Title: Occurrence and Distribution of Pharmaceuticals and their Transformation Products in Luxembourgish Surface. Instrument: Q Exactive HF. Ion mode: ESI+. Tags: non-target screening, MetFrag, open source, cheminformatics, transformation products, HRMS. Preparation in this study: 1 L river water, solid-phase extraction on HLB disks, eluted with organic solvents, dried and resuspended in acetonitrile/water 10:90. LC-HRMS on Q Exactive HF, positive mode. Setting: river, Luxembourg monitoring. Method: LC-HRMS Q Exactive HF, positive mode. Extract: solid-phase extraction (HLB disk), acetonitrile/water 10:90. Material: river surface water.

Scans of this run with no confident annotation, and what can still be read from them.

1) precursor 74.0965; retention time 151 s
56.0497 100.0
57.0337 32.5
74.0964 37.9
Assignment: Ion formula C4H12N+; adduct and structure open.

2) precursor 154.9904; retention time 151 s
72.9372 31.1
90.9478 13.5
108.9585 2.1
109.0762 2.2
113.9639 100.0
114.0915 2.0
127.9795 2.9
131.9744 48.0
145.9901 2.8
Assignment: Reads as inorganic or metal-containing ion.

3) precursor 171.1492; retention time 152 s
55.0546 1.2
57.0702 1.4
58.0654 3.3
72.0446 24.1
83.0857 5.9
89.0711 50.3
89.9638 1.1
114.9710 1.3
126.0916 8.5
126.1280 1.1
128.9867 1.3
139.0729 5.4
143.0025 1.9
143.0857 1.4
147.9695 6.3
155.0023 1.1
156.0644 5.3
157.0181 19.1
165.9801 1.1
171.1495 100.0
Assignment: Tentatively 3-Cyclohexyl-1,1-dimethylurea, CN(C)C(=O)NC1CCCCC1 or a related isomer (C9H18N2O, [M+H]+).
Possible structures for C9H18N2O [M+H]+ (probability): 3-Cyclohexyl-1,1-dimethylurea, CN(C)C(=O)NC1CCCCC1, p=0.23; none of these, p=0.77
Peak formulas, by exact mass: 58.0654 C3H8N+; 72.0446 C3H6NO+ (C6H13N lost); 83.0857 C6H11+ (C3H8N2O lost); 89.0711 C3H9N2O+ (C6H10 lost); 126.0916 C7H12NO+ (C2H7N lost); 171.1495 C9H19N2O+ (precursor)

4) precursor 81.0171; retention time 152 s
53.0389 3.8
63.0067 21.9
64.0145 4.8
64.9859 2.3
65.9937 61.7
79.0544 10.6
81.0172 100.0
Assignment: Mass differences fit H2O to 63.0067. No formula scored well. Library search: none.

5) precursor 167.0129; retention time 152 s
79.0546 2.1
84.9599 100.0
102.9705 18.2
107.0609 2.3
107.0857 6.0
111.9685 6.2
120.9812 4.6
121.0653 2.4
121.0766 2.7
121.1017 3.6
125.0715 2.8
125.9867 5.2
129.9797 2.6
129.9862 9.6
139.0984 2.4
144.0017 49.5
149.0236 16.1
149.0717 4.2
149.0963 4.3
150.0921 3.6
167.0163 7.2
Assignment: Reads as inorganic or metal-containing ion.

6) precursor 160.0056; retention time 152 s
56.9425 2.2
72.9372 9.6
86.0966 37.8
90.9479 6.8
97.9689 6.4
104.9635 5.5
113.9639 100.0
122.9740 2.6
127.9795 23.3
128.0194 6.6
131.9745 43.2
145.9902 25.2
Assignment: Reads as inorganic or metal-containing ion.

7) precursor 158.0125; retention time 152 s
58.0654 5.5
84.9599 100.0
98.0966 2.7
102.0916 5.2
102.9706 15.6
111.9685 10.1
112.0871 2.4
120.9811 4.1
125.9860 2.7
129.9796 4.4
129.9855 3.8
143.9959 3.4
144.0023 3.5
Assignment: No formula scored well. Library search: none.

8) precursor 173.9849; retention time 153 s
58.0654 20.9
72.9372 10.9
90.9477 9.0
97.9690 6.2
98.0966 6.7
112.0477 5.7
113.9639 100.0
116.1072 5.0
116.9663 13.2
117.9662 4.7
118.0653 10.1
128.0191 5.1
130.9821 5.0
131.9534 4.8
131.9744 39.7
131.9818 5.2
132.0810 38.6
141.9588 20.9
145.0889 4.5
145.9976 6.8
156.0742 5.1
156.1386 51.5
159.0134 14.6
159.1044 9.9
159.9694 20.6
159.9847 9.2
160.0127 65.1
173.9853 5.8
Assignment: Reads as iron adduct ion (FeC4H8NO3+).

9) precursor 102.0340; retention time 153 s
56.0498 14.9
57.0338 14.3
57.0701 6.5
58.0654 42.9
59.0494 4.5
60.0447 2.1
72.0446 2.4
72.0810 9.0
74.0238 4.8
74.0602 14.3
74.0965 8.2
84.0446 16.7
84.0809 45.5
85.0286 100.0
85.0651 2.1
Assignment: No formula scored well. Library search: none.

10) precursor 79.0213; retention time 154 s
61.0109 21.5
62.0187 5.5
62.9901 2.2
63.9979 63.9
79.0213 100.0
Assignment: C2H6OS, seen as [M+H]+; assigned to Dimethyl sulfoxide, C[S+](C)[O-].
Possible structures for C2H6OS [M+H]+ (probability): Dimethyl sulfoxide, C[S+](C)[O-], p=0.90; none of these, p=0.10
Peak formulas, by exact mass: 61.0109 C2H5S+ (H2O lost); 79.0213 C2H7OS+ (precursor)

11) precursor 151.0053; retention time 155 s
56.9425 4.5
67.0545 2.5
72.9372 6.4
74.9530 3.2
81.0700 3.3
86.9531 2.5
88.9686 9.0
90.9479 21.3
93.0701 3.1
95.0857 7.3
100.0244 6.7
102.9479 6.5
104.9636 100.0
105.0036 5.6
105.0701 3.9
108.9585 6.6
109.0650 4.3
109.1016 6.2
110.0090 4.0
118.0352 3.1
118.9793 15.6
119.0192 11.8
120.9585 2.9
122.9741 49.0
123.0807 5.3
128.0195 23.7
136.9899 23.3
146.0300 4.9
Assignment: Reads as inorganic or metal-containing ion.

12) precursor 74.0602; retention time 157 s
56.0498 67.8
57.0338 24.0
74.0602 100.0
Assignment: C3H8NO+; most likely C3H7NO as [M+H]+. No structure assigned.
Possible structures for C3H7NO [M+H]+ (probability): Aminoacetone, CC(=O)CN, p=0.28; none of these, p=0.72
Peak formulas, by exact mass: 56.0498 C3H6N+ (H2O lost); 57.0338 C3H5O+ (NH3 lost); 74.0602 C3H8NO+ (precursor)

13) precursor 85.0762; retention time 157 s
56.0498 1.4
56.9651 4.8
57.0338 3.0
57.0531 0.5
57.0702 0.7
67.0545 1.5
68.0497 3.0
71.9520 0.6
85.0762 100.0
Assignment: Tentative composition C4H9N2+.

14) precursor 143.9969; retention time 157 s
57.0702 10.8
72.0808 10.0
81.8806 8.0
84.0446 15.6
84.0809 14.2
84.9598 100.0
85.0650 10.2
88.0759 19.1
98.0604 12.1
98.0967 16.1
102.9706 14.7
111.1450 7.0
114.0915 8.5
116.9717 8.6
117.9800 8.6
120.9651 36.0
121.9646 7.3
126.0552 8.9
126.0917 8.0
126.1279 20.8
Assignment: No formula scored well. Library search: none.

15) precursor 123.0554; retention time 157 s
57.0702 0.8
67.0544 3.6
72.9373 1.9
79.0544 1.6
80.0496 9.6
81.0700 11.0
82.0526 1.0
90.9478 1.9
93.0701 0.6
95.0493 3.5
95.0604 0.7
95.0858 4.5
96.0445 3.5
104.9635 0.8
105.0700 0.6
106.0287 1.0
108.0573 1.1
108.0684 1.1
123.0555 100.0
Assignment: Ion formula C6H7N2O+; adduct and structure open.

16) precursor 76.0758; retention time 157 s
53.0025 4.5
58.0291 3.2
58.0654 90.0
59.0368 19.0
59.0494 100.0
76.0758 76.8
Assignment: C3H10NO+; most likely C3H9NO as [M+H]+. No structure assigned.
Possible structures for C3H9NO [M+H]+ (probability): Alaninol, CC(N)CO, p=0.37; 3-Amino-1-propanol, NCCCO, p=0.06; 1-Amino-2-propanol, CC(O)CN, p=0.04; none of these, p=0.53
Peak formulas, by exact mass: 58.0654 C3H8N+ (H2O lost); 59.0494 C3H7O+ (NH3 lost); 76.0758 C3H10NO+ (precursor)

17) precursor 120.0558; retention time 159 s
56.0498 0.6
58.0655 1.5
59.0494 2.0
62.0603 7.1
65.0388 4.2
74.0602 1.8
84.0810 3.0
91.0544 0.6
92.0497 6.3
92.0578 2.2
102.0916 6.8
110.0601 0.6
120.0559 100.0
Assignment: Ion formula C6H6N3+; adduct and structure open.

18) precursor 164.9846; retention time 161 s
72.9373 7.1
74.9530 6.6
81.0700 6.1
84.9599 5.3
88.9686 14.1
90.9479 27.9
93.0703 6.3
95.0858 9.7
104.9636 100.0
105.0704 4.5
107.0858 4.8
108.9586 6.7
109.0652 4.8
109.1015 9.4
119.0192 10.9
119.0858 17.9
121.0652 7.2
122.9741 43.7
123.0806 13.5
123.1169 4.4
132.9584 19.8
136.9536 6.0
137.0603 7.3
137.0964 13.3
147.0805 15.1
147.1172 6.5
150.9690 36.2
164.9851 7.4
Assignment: Reads as iron adduct ion (FeC3H9O4+).

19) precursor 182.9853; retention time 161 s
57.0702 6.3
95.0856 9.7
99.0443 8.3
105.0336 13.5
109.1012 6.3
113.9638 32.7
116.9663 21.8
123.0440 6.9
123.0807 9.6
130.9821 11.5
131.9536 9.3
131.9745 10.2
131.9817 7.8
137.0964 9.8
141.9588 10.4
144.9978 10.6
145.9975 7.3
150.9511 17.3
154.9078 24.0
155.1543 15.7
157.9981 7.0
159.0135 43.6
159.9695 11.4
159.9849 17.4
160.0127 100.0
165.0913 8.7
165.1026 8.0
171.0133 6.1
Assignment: Reads as iron adduct ion (FeC5H7N2O2+). A better scan would help confirm this.
